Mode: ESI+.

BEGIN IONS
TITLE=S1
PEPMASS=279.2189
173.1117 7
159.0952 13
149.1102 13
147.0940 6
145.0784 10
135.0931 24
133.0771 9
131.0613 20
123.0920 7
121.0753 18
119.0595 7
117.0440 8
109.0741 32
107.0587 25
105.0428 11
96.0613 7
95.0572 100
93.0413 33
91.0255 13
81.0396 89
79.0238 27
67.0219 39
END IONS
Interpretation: By mass alone: 123.0920 C7H11N2+, 121.0753 C7H9N2+. It comes off at 299 s.

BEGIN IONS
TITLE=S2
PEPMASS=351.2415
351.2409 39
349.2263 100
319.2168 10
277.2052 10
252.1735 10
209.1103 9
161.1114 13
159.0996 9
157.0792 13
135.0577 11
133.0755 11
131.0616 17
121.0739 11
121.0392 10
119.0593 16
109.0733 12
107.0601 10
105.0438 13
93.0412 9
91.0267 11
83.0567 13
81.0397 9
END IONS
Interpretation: Best ion formula, uncertain: C21H32N2NaO+. Another ion of the same compound would help confirm this. It comes off at 320 s.

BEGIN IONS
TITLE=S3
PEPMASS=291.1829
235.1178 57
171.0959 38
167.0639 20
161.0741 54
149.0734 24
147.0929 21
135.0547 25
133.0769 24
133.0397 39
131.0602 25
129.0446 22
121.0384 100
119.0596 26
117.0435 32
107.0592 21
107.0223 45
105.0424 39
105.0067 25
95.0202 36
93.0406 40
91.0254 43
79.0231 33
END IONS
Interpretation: By mass alone: 131.0602 C8H7N2+, 129.0446 C8H5N2+, 119.0596 C7H7N2+. It comes off at 319 s.

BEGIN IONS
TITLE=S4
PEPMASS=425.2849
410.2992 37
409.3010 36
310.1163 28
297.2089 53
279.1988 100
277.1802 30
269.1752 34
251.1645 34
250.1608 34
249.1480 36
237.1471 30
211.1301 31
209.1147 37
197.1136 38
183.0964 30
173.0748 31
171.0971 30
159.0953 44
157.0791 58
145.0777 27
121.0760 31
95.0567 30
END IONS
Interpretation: By mass alone: 121.0760 C7H9N2+. It comes off at 296 s.

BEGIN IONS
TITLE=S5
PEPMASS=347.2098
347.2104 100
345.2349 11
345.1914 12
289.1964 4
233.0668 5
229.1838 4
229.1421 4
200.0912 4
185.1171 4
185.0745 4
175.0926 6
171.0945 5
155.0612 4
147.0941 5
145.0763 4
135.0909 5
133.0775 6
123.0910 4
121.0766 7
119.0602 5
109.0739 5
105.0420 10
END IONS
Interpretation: By mass alone: 145.0763 C9H9N2+, 135.0909 C8H11N2+, 123.0910 C7H11N2+, 119.0602 C7H7N2+. It comes off at 324 s.

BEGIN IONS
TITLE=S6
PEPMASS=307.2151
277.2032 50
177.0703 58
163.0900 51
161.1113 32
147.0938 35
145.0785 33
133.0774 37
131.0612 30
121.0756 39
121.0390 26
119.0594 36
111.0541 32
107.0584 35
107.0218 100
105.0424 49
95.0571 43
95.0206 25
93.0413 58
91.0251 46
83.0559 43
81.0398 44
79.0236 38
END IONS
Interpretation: Losses from the precursor: CH2O to 277.2032. By mass alone: 121.0756 C7H9N2+. It comes off at 295 s.

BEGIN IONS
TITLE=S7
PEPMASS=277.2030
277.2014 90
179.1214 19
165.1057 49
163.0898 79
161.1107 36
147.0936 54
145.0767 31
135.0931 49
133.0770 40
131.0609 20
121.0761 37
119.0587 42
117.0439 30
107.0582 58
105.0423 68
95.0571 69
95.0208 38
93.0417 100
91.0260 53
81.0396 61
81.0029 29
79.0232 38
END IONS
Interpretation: By mass alone: 121.0761 C7H9N2+, 117.0439 C7H5N2+. It comes off at 313 s.

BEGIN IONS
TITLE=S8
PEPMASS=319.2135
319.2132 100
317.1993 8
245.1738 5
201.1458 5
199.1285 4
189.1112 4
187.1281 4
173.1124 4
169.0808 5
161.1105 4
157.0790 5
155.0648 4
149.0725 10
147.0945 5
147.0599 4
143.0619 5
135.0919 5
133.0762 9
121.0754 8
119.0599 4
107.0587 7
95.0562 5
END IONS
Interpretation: By mass alone: 135.0919 C8H11N2+, 133.0762 C8H9N2+, 121.0754 C7H9N2+, 119.0599 C7H7N2+. It comes off at 321 s.

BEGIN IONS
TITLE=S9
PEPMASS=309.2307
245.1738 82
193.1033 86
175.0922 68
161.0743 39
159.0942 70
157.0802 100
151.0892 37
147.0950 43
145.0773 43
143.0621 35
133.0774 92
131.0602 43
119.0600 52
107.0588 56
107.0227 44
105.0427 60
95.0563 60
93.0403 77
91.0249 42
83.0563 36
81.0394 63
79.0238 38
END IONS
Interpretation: By mass alone: 131.0602 C8H7N2+, 119.0600 C7H7N2+. It comes off at 297 s.

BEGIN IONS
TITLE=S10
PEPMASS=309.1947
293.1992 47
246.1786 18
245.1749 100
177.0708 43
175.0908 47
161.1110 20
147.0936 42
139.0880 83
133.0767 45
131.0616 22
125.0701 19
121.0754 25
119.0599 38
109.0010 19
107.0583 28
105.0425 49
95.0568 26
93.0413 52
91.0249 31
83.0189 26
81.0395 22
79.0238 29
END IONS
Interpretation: By mass alone: 121.0754 C7H9N2+, 119.0599 C7H7N2+. It comes off at 291 s.

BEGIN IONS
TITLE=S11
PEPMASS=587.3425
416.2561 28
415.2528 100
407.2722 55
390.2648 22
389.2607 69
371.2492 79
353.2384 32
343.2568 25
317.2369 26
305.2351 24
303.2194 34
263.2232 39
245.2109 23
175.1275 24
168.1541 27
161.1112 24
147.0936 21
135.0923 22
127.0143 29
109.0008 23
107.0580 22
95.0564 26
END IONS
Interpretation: Unassigned. It comes off at 294 s.

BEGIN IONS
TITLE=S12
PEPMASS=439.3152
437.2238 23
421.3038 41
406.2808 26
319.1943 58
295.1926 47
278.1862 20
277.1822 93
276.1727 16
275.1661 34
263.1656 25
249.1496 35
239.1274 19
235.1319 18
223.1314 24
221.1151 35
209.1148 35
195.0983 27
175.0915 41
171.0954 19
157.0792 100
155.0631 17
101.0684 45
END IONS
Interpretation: Losses from the precursor: H2O to 421.3038. It comes off at 328 s.

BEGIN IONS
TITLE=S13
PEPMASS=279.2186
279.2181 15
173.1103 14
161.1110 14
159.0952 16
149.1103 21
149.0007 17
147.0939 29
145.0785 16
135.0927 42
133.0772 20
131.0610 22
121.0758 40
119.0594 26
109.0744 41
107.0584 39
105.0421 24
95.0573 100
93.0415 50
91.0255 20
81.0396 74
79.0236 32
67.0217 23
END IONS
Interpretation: By mass alone: 121.0758 C7H9N2+. It comes off at 321 s.

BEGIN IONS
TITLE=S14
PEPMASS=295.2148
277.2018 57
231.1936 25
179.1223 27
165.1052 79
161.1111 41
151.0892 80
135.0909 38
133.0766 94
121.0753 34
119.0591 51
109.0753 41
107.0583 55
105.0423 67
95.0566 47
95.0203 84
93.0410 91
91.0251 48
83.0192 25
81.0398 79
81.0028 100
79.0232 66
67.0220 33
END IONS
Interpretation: By mass alone: 135.0909 C8H11N2+, 121.0753 C7H9N2+, 109.0753 C6H9N2+. It comes off at 316 s.

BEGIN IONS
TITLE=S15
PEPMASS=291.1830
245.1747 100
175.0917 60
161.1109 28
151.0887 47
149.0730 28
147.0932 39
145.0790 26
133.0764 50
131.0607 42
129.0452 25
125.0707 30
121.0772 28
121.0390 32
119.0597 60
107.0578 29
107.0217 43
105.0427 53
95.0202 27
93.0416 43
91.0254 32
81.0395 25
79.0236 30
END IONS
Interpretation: By mass alone: 133.0764 C8H9N2+, 131.0607 C8H7N2+, 129.0452 C8H5N2+, 119.0597 C7H7N2+. It comes off at 291 s.

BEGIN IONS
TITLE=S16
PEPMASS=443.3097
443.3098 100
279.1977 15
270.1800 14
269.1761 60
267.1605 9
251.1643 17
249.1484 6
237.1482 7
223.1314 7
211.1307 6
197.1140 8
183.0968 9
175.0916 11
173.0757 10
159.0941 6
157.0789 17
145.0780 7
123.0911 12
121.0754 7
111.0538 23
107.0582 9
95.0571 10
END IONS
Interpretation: By mass alone: 123.0911 C7H11N2+, 121.0754 C7H9N2+. It comes off at 321 s.

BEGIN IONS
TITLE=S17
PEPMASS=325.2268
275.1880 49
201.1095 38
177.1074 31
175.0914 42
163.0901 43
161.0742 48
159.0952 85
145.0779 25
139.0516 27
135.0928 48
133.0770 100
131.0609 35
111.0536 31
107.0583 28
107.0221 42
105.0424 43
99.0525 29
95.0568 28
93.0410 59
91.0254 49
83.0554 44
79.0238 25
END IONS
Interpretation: Unassigned. It comes off at 295 s.

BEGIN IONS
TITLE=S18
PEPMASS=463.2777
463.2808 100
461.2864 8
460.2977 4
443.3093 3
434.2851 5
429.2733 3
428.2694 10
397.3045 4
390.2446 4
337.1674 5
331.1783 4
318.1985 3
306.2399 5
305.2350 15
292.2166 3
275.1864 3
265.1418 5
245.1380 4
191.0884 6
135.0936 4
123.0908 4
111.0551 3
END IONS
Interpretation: By mass alone: 123.0908 C7H11N2+, 111.0551 C5H7N2O+. It comes off at 326 s.

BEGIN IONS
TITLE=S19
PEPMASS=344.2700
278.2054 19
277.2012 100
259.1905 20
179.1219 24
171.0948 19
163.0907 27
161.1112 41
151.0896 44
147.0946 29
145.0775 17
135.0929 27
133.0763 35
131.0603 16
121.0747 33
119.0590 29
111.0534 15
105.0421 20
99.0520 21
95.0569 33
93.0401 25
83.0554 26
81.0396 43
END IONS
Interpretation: By mass alone: 133.0763 C8H9N2+, 131.0603 C8H7N2+. It comes off at 297 s.

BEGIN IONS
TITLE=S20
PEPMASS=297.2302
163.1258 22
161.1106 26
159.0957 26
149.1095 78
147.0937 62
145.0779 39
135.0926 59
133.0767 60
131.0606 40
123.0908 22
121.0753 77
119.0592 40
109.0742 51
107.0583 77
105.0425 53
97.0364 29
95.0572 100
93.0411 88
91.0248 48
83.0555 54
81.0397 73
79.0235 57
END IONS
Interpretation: By mass alone: 123.0908 C7H11N2+, 121.0753 C7H9N2+. It comes off at 321 s.

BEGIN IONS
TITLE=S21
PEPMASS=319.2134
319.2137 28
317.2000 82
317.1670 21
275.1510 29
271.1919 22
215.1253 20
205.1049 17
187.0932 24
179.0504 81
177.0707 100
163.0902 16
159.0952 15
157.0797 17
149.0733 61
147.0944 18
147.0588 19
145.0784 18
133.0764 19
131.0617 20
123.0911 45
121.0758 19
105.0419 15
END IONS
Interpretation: By mass alone: 133.0764 C8H9N2+, 123.0911 C7H11N2+, 121.0758 C7H9N2+. It comes off at 299 s.

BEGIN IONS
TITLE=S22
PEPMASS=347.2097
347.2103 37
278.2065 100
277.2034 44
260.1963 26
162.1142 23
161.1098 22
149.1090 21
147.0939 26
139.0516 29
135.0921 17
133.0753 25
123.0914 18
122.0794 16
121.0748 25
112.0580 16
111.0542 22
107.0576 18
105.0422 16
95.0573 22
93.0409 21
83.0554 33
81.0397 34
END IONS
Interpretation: By mass alone: 135.0921 C8H11N2+, 133.0753 C8H9N2+, 123.0914 C7H11N2+. It comes off at 296 s.

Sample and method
Organism: Cortinarius anomalovelatus
Acquired on: impact HD
Run details: extract: methanol; setting: wild collected, mushroom festival, rural; material: mushroom fruiting body tissue
Title: Mount Pisgah Mushrooms 2019 Samples
